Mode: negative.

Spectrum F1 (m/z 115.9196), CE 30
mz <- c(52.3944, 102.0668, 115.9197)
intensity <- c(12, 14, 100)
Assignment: Reads as inorganic or metal-containing ion. A better scan would help confirm this. Retention 0.7 min.

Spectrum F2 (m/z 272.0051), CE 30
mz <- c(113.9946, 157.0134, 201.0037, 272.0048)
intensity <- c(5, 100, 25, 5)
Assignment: Tentative formulas, best first: C10H10NO4S2-, score 0.77. Top candidate: [M-H]- of C10H11NO4S2. Assuming C10H10NO4S2-: peaks explained: 201.0037 C8H9O2S2-, 157.0134 C7H9S2-. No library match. Retention 0.9 min.

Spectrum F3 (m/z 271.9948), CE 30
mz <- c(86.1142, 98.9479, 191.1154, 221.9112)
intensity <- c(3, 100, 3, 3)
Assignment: Reads as inorganic or metal-containing ion. Retention 0.8 min.

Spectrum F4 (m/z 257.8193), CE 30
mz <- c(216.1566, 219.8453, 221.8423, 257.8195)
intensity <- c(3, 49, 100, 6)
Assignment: Reads as inorganic or metal-containing ion. A better scan would help confirm this. Retention 0.9 min.

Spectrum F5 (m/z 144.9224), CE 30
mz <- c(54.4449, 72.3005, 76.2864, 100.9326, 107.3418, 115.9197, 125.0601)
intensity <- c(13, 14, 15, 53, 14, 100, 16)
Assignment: Reads as inorganic or metal-containing ion. Retention 0.9 min.

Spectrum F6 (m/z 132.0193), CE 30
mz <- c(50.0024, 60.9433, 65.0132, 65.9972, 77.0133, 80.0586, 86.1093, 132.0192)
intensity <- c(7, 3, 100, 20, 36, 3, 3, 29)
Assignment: Ion formula probably C6H2N3O-. Retention 0.8 min.
Annotated peaks: 50.0024 C3N- | 65.0132 C3HN2- | 65.9972 C3NO- | 77.0133 C4HN2- | 132.0192 C6H2N3O- precursor

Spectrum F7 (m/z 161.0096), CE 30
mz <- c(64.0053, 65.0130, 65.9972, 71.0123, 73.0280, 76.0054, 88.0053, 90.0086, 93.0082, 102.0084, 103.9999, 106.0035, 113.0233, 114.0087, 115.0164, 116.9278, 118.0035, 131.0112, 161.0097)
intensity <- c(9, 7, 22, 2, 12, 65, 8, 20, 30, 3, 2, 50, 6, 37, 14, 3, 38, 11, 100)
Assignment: Neutral losses: HNCO to 118.0035. Fragments with one fitting formula: 113.0233 C5H5O3-, 73.0280 C3H5O2-. No formula scored well. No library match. The spectrum may be mixed. Retention 0.7 min.

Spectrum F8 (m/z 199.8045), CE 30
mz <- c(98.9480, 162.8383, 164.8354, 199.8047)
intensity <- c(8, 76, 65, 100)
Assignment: Reads as inorganic or metal-containing ion. A better scan would help confirm this. Retention 0.8 min.

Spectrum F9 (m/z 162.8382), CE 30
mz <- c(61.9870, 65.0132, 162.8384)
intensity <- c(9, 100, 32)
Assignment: Reads as inorganic or metal-containing ion. A better scan would help confirm this. The spectrum may be mixed. Retention 0.9 min.

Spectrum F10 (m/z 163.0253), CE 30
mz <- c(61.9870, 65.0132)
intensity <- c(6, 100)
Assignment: Ion formula probably C5H7O6-. This ion alone may not settle the call. Some main peaks are unassigned, so the spectrum may be mixed. The spectrum may be mixed. Retention 0.9 min.

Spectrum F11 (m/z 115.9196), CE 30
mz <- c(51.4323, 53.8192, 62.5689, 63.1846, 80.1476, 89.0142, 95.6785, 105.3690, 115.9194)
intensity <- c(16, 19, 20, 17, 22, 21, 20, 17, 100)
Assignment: Reads as inorganic or metal-containing ion. A better scan would help confirm this. Retention 0.6 min.

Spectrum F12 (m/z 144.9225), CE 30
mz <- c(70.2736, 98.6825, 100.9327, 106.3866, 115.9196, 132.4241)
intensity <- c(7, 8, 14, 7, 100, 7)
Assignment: Reads as inorganic or metal-containing ion. Retention 0.7 min.

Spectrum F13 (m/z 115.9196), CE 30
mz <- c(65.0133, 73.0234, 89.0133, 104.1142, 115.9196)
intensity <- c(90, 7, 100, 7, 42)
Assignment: Reads as inorganic or metal-containing ion. A better scan would help confirm this. Retention 0.9 min.

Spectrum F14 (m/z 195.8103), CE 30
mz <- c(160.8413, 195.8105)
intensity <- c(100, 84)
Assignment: Reads as inorganic or metal-containing ion. Retention 0.8 min.

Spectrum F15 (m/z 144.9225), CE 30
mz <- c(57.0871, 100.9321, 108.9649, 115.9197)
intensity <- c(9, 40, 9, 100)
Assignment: Reads as inorganic or metal-containing ion. A better scan would help confirm this. Retention 0.8 min.

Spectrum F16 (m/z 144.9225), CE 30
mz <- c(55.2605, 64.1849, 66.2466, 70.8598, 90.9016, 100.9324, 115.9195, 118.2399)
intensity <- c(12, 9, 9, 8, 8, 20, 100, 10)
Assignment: Reads as inorganic or metal-containing ion. A better scan would help confirm this. Retention 0.7 min.

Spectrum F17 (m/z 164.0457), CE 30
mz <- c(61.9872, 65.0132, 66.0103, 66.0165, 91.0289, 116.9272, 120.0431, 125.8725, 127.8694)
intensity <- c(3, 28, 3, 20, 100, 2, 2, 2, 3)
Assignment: Ion formula probably C7H6N3O2-. This ion alone may not settle the call. Retention 1.0 min.
Annotated peaks: 65.0132 C3HN2- | 91.0289 C5H3N2-

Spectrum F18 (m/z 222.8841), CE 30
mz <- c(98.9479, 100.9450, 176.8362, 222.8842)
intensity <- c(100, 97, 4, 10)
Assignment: Reads as inorganic or metal-containing ion. A better scan would help confirm this. Retention 0.8 min.

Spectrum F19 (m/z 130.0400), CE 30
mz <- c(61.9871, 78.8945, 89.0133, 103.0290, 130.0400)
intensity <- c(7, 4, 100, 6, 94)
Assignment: C7H4N3-; most likely C7H5N3 as [M-H]-. No structure assigned. Retention 0.9 min.

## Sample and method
Species: Arabidopsis thaliana
Mass spectrometer: Thermo Q Exactive HF hybrid Orbitrap
Sample: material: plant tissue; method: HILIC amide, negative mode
Dataset: Arabidopsis Nit1 knockout metabolomics
Accession: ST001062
